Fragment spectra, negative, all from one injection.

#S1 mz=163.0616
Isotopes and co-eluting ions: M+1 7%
vs [over 50%]: 56.9946 121.0508 [C5H5N4- (C2H2O lost)] | s [15 to 50%]: 82.0398 [C3H4N3- (C4H3NO lost)] 120.0556 [C6H6N3- (HNCO lost)] 121.0398 [C6H5N2O- (CH2N2 lost)] 122.9665 136.0506 [C6H6N3O- (HCN lost)] 140.9772 163.0617 [C7H7N4O- precursor] | m [4 to 15%]: 65.0133 [C3HN2- (C4H6N2O lost)] 65.9973 [C3NO- (C4H7N3 lost)] 81.0446 [C4H5N2- (C3H2N2O lost)] 95.0602 [C5H7N2- (C2N2O lost)] 146.0352 [C7H4N3O- (NH3 lost)]
Call: Best ion formula, uncertain: C7H7N4O-. This spectrum alone may not be enough to confirm it. Confidence 0.73. RT = 20.7 min Collision energy 35.

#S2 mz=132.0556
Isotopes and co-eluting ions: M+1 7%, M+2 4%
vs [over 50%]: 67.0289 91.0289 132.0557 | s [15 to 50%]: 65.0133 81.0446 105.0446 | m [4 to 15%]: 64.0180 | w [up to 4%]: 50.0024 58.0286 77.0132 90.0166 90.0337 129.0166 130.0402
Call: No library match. Formula: undetermined. Mass differences fit HCN to 105.0446. Small ions: 105.0446 C6H5N2-, 91.0289 C5H3N2-, 64.0180 C4H2N-. RT = 20.7 min Collision energy 35.

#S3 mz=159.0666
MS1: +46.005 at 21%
vs [over 50%]: 65.0133 [C3HN2- (C5H6N2 lost)] 78.9177 106.0399 [C5H4N3- (C3H3N lost)] 132.0557 [C7H6N3- (HCN lost)] 159.0668 [C8H7N4- precursor] | s [15 to 50%]: 74.9926 78.9578 90.9702 92.9662 118.0400 [C6H4N3- (C2H3N lost)] 118.9410 119.0477 [C6H5N3-•] | m [4 to 15%]: 91.0290 [C5H3N2- (C3H4N2 lost)] 116.0245
Call: Best ion formula, uncertain: C8H7N4-. This spectrum alone may not be enough to confirm it. Confidence 0.81. RT = 20.7 min Collision energy 35.

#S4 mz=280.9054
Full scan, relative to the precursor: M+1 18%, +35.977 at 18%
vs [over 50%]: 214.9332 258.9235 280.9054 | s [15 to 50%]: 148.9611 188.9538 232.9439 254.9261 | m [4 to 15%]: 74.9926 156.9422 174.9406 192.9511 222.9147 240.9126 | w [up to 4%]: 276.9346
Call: Likely inorganic or metal-containing ion. Confidence 0.80. RT = 20.7 min Collision energy 35.

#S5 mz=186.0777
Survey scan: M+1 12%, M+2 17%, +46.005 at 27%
vs [over 50%]: 121.0508 [C5H5N4- (C4H3N lost)] | s [15 to 50%]: 65.0133 [C3HN2-] 132.0556 [C7H6N3- (C2H2N2 lost)] 144.0558 [C8H6N3- (CH2N2 lost)] 159.0667 [C8H7N4- (HCN lost)] 186.0778 [C9H8N5- precursor] | m [4 to 15%]: 80.9156 90.9702 91.0290 [C5H3N2- (C4H5N3 lost)] 106.0400 [C5H4N3- (C4H4N2 lost)] 118.0399 [C6H4N3- (C3H4N2 lost)] 145.0511 [C7H5N4- (C2H3N lost)] 159.0558 160.0508
Call: Best ion formula, uncertain: C9H8N5-. This spectrum alone may not be enough to confirm it. Confidence 0.82. RT = 20.7 min Collision energy 35.

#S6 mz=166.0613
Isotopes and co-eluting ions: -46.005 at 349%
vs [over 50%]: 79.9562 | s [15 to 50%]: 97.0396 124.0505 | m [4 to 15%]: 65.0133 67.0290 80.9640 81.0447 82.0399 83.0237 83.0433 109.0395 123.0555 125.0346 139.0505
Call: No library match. Formula: undetermined. Mass differences fit C2H2O to 124.0505. Small ions: 125.0346 C5H5N2O2-, 124.0505 C5H6N3O-, 123.0555 C6H7N2O-, 109.0395 C5H5N2O-, 97.0396 C4H5N2O-, 82.0399 C3H4N3-, 81.0447 C4H5N2-, 67.0290 C3H3N2-. RT = 21.0 min Collision energy 35.

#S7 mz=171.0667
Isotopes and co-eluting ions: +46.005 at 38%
vs [over 50%]: 171.0668 [C9H7N4- precursor] | s [15 to 50%]: 65.0133 [C3HN2-] 89.0133 105.0447 [C6H5N2- (C3H2N2 lost)] 130.0401 [C7H4N3- (C2H3N lost)] 144.0558 [C8H6N3- (HCN lost)] | m [4 to 15%]: 81.0446 106.0398 [C5H4N3- (C4H3N lost)] 117.0448 [C7H5N2- (C2H2N2 lost)] 127.0754 129.0447 [C8H5N2- (CH2N2 lost)] 144.0192 168.9603 | w [up to 4%]: 120.0556
Call: Best ion formula, uncertain: C9H7N4-. This spectrum alone may not be enough to confirm it. Confidence 0.65. RT = 21.1 min Collision energy 35.
Candidates for C9H8N4 [M-H]-, with the chance of each: 2-(2-phenylhydrazinyl)propanedinitrile, N#CC(C#N)NNc1ccccc1: 11%; CC(CC(C#N)C#N)C(C#N)C#N (in silico): 4%; 2-ethylpropane-1,1,3,3-tetracarbonitrile, CCC(C(C#N)C#N)C(C#N)C#N: 3%; other: 82%

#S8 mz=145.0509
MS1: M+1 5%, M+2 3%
vs [over 50%]: 118.0400 [C6H4N3- (HCN lost)] | s [15 to 50%]: 145.0510 [C7H5N4- precursor] | m [4 to 15%]: 65.0133 [C3HN2- (C4H4N2 lost)] 77.0133 [C4HN2- (C3H4N2 lost)] 91.0290 [C5H3N2- (C2H2N2 lost)] 105.0321 | w [up to 4%]: 51.9952 64.0181 104.0244
Call: Likely formula C7H6N4 ([M-H]-, ion C7H5N4-). Confidence 0.81. RT = 20.8 min Collision energy 35.

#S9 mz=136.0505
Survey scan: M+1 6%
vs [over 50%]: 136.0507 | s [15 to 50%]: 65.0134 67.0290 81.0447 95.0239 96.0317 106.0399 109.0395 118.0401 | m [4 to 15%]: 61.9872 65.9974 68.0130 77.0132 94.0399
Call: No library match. Formula: undetermined. Mass differences fit H2O to 118.0401, HCN to 109.0395, CH2O to 106.0399, C2H2O to 94.0399. Small ions: 109.0395 C5H5N2O-, 106.0399 C5H4N3-, 95.0239 C4H3N2O-, 94.0399 C4H4N3-, 81.0447 C4H5N2-, 68.0130 C3H2NO-, 67.0290 C3H3N2-. RT = 20.9 min Collision energy 35.

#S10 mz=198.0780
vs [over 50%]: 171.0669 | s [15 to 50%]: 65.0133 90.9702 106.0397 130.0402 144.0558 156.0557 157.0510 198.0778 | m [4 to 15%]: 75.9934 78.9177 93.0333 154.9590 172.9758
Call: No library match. Formula: undetermined. Small ions: 106.0397 C5H4N3-. RT = 20.8 min Collision energy 35.

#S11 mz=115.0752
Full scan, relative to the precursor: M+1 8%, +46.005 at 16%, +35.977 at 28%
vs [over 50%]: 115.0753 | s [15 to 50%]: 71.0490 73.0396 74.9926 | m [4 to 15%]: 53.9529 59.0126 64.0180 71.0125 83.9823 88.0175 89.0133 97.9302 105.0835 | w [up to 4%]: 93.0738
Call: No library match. Formula: undetermined. Mass differences fit C4H8 to 59.0126. Small ions: 73.0396 C2H5N2O-, 71.0125 C3H3O2-, 59.0126 C2H3O2-. RT = 21.0 min Collision energy 35.

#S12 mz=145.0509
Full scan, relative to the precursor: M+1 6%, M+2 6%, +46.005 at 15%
vs [over 50%]: 118.0399 [C6H4N3- (HCN lost)] | s [15 to 50%]: 145.0510 [C7H5N4- precursor] | m [4 to 15%]: 64.0181 [C4H2N- (C3H3N3 lost)] 65.0132 [C3HN2- (C4H4N2 lost)] 77.0133 [C4HN2- (C3H4N2 lost)] 119.0237 | w [up to 4%]: 61.9965 65.0286 65.9972 91.0290 102.9486 105.0321 117.0443 123.9306
Call: Likely formula C7H6N4 ([M-H]-, ion C7H5N4-). Confidence 0.80. RT = 21.0 min Collision energy 35.

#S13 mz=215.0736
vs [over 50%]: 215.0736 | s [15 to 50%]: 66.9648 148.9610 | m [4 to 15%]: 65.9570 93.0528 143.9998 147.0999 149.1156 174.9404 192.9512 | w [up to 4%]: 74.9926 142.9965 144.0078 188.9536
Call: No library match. Formula: undetermined. RT = 20.9 min Collision energy 35.

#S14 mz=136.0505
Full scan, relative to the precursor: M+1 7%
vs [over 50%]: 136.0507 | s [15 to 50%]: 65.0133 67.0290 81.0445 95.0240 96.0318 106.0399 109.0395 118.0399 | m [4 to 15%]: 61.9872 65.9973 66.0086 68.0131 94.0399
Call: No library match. Formula: undetermined. Mass differences fit H2O to 118.0399, HCN to 109.0395, CH2O to 106.0399, C2H2O to 94.0399. Small ions: 118.0399 C6H4N3-, 109.0395 C5H5N2O-, 106.0399 C5H4N3-, 95.0240 C4H3N2O-, 94.0399 C4H4N3-, 81.0445 C4H5N2-, 68.0131 C3H2NO-, 67.0290 C3H3N2-. RT = 20.7 min Collision energy 35.

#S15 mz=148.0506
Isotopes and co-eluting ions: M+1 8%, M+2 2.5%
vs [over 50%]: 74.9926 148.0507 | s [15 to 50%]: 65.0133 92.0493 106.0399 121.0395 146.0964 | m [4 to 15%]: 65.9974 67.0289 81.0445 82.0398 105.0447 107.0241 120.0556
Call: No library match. Formula: undetermined. Mass differences fit HCN to 121.0395, CO to 120.0556, C2H2O to 106.0399, HNCO to 105.0447. Small ions: 120.0556 C6H6N3-, 106.0399 C5H4N3-, 105.0447 C6H5N2-, 92.0493 C6H6N-, 82.0398 C3H4N3-, 81.0445 C4H5N2-, 67.0289 C3H3N2-. RT = 21.0 min Collision energy 35.

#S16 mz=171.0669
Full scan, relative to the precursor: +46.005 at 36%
vs [over 50%]: 171.0668 [C9H7N4- precursor] | s [15 to 50%]: 65.0133 [C3HN2-] 89.0133 105.0446 [C6H5N2- (C3H2N2 lost)] 130.0401 [C7H4N3- (C2H3N lost)] 144.0558 [C8H6N3- (HCN lost)] | m [4 to 15%]: 81.0446 106.0399 [C5H4N3- (C4H3N lost)] 117.0446 [C7H5N2- (C2H2N2 lost)] 127.0755 129.0449 [C8H5N2- (CH2N2 lost)] 144.0194 145.0509 [C7H5N4- (C2H2 lost)] 148.9610
Call: Best ion formula, uncertain: C9H7N4-. This spectrum alone may not be enough to confirm it. Confidence 0.82. RT = 20.9 min Collision energy 35.
Candidates for C9H8N4 [M-H]-, with the chance of each: 2-(2-phenylhydrazinyl)propanedinitrile, N#CC(C#N)NNc1ccccc1: 14%; CC(CC(C#N)C#N)C(C#N)C#N (in silico): 5%; 2-ethylpropane-1,1,3,3-tetracarbonitrile, CCC(C(C#N)C#N)C(C#N)C#N: 4%; other: 77%

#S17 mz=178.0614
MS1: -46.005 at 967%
vs [over 50%]: 82.0398 [C3H4N3- (C5H4O2 lost)] 119.0239 136.0506 [C6H6N3O- (C2H2O lost)] 151.0503 [C7H7N2O2- (HCN lost)] 178.0614 [C8H8N3O2- precursor] | s [15 to 50%]: 65.0134 [C3HN2-] 65.9972 [C3NO-] 81.0445 [C4H5N2- (C4H3NO2 lost)] 94.9917 109.0394 [C5H5N2O- (C3H3NO lost)] 125.0341 [C5H5N2O2- (C3H3N lost)] 134.0351 [C6H4N3O- (C2H4O lost)] 137.0348 [C6H5N2O2- (C2H3N lost)] 160.0507 [C8H6N3O- (H2O lost)]
Call: Best ion formula, uncertain: C8H8N3O2-. This scan alone may not settle the call. Confidence 0.82. RT = 21.1 min Collision energy 35.

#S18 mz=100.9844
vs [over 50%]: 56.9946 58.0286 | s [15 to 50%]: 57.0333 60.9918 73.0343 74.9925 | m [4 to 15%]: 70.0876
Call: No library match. Formula: undetermined. Mass differences fit CO2 to 56.9946. RT = 20.9 min Collision energy 35.

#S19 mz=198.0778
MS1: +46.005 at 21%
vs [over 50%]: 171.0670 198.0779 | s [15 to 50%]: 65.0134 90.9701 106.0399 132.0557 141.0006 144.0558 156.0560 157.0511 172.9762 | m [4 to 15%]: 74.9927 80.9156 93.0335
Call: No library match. Formula: undetermined. Small ions: 106.0399 C5H4N3-. RT = 20.6 min Collision energy 35.

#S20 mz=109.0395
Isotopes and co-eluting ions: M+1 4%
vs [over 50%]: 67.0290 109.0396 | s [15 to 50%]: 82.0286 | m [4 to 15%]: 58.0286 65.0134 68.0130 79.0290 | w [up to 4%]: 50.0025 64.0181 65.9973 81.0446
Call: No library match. Formula: undetermined. Mass differences fit HCN to 82.0286, C2H2O to 67.0290. Small ions: 82.0286 C4H4NO-, 79.0290 C4H3N2-, 68.0130 C3H2NO-, 67.0290 C3H3N2-. RT = 21.0 min Collision energy 35.

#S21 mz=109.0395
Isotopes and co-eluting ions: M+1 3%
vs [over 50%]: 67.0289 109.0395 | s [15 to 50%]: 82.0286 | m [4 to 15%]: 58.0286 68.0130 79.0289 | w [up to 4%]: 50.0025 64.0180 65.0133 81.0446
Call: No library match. Formula: undetermined. Mass differences fit HCN to 82.0286, C2H2O to 67.0289. Small ions: 82.0286 C4H4NO-, 79.0289 C4H3N2-, 68.0130 C3H2NO-, 67.0289 C3H3N2-. RT = 20.8 min Collision energy 35.

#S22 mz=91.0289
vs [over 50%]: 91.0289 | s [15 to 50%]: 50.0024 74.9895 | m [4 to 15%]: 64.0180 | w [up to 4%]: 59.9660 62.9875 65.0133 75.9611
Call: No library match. Formula: undetermined. Small ions: 64.0180 C4H2N-. The spectrum may be mixed. RT = 20.8 min Collision energy 35.

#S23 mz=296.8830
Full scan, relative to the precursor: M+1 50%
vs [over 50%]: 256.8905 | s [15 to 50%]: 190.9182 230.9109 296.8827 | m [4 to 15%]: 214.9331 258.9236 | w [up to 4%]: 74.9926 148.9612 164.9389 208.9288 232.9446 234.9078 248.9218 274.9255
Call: Likely inorganic or metal-containing ion. Confidence 0.80. RT = 21.0 min Collision energy 35.

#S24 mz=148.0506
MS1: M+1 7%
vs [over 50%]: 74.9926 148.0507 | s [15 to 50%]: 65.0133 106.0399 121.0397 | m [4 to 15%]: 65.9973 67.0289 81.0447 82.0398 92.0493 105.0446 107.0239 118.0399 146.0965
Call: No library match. Formula: undetermined. Mass differences fit HCN to 121.0397, C2H2O to 106.0399, HNCO to 105.0446. Small ions: 118.0399 C6H4N3-, 106.0399 C5H4N3-, 105.0446 C6H5N2-, 92.0493 C6H6N-, 82.0398 C3H4N3-, 81.0447 C4H5N2-, 67.0289 C3H3N2-. RT = 20.7 min Collision energy 35.

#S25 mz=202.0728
vs [over 50%]: 175.0617 [C8H7N4O- (HCN lost)] 202.0723 [C9H8N5O- precursor] | s [15 to 50%]: 61.9871 65.0133 [C3HN2-] 82.0398 [C3H4N3-] 90.9700 106.0400 [C5H4N3- (C4H4N2O lost)] 132.0557 [C7H6N3- (C2H2N2O lost)] 133.0397 [C7H5N2O- (C2H3N3 lost)] 133.0508 [C6H5N4- (C3H3NO lost)] 134.0349 [C6H4N3O- (C3H4N2 lost)] 148.0505 [C7H6N3O- (C2H2N2 lost)] 156.9422 162.0538 [C7H6N4O-•]
Call: Best ion formula, uncertain: C9H8N5O-. Confidence 0.51. RT = 21.0 min Collision energy 35.

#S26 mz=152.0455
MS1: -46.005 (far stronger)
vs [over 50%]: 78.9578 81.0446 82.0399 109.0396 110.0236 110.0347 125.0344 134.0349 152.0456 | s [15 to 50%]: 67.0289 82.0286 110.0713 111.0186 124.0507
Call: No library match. Formula: undetermined. Mass differences fit H2O to 134.0349, HCN to 125.0344, C2H2O to 110.0347, HNCO to 109.0396. Small ions: 125.0344 C5H5N2O2-, 111.0186 C4H3N2O2-, 110.0347 C4H4N3O-, 110.0236 C5H4NO2-, 109.0396 C5H5N2O-, 82.0399 C3H4N3-, 82.0286 C4H4NO-, 81.0446 C4H5N2-, 67.0289 C3H3N2-. RT = 21.0 min Collision energy 35.

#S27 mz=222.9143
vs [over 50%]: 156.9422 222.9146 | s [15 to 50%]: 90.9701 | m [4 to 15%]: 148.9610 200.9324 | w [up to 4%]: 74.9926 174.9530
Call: Likely inorganic or metal-containing ion. Confidence 0.80. RT = 20.7 min Collision energy 35.

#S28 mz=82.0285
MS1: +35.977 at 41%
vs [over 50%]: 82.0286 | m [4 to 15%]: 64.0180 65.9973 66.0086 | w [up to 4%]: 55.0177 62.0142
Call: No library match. Formula: undetermined. Mass differences fit H2O to 64.0180, HCN to 55.0177. Small ions: 64.0180 C4H2N-, 55.0177 C3H3O-. RT = 20.9 min Collision energy 35.

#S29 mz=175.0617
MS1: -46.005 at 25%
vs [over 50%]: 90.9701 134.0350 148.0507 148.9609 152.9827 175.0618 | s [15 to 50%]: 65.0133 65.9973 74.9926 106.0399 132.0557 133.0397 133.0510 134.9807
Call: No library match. Formula: undetermined. Mass differences fit C2H2O to 133.0510, HNCO to 132.0557. Small ions: 106.0399 C5H4N3-. RT = 20.7 min Collision energy 35.

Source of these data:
Acquired on: Q Exactive
Sample metadata: latitude and longitude as deposited: 48.15 N, 123.01 W; setting: Puget Sound seawater, 8 m depth, summer; dose: 90 nM; material: marine particulate matter on filter; time: 12 hours; method: HILIC negative mode DDA; treatment: 13C7,15N-labelled homarine
Data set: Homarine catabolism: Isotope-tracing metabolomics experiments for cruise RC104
